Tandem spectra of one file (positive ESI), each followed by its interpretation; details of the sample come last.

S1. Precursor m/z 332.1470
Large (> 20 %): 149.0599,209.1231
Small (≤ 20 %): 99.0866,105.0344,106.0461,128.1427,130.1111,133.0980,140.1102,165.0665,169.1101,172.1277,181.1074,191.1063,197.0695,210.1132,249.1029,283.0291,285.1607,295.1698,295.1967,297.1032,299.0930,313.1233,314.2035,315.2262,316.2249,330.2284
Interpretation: Ion formula probably C18H22NO5+. This scan alone may not settle the call. tR 3.8 min.

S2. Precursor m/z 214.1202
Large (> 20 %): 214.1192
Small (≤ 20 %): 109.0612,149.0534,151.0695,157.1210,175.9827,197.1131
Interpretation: Ion formula probably C12H17NNaO+. Another ion of the same compound would help confirm this. tR 3.8 min.

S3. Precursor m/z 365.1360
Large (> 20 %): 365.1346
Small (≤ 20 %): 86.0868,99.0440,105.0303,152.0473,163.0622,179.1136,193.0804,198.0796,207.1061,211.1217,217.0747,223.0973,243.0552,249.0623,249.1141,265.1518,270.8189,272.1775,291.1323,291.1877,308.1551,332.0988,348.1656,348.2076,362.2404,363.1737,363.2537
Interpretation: Composition C20H22NaO5+; not identified further. Another ion of the same compound would help confirm this. tR 3.6 min.

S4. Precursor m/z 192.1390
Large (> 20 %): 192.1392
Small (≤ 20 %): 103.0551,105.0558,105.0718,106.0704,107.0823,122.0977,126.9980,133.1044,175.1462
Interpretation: Composition C12H18NO+; not identified further. This scan alone may not settle the call. tR 3.9 min.

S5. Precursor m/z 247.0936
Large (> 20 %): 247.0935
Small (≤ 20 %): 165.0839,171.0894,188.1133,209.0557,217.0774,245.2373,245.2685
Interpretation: Ion formula probably C12H16NaO4+. Another ion of the same compound would help confirm this. tR 3.7 min.

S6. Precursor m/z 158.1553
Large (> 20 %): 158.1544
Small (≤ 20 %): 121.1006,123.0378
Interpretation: Ion formula probably C9H20NO+. This scan alone may not settle the call. tR 3.7 min.

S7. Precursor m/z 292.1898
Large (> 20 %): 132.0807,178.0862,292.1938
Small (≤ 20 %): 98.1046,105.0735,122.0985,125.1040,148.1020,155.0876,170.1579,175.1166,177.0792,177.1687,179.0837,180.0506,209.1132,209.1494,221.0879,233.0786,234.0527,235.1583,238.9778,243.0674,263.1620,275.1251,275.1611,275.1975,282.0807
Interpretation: Ion formula probably C17H26NO3+. Confidence 0.58. tR 3.7 min.
Fragment ions: 132.0807 C9H10N+ (C8H16O3 lost); 178.0862 C10H12NO2+ (C7H14O lost); 179.0837 C14H11+ (C3H15NO3 lost); 263.1620 C16H23O3+ (CH3N lost); 292.1938 C17H26NO3+ precursor

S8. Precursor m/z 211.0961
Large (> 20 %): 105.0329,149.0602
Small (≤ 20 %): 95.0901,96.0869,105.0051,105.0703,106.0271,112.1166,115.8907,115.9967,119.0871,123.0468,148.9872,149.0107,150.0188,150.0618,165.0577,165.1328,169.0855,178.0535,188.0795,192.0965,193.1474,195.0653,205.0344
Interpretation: [M+H]+ of C11H14O4, probably 2-(2-Hydroxyethoxy)ethyl benzoate, O=C(OCCOCCO)c1ccccc1. Likely class: Benzene and substituted derivatives. This scan alone may not settle the call. Confidence 0.77. tR 3.8 min.
Candidates for C11H14O4 [M+H]+, with the chance of each: 2-(2-Hydroxyethoxy)ethyl benzoate, O=C(OCCOCCO)c1ccccc1: 77%; other: 23%
Fragment ions: 105.0329 C7H5O+ benzoyl; 119.0871 C9H11+ (C2H4O4 lost); 149.0602 C9H9O2+ (*CCOC(=O)c1ccccc1); 169.0855 C9H13O3+ (C2H2O lost)

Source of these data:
Source: Homo sapiens
Acquired on: maXis
Study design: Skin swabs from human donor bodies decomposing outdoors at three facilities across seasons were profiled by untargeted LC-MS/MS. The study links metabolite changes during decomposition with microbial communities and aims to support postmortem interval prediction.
Material: skin swab
Clinical group: deceased
Method: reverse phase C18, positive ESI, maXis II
Treatment: decomposition of donor body outdoors
Extract: 80% methanol
Data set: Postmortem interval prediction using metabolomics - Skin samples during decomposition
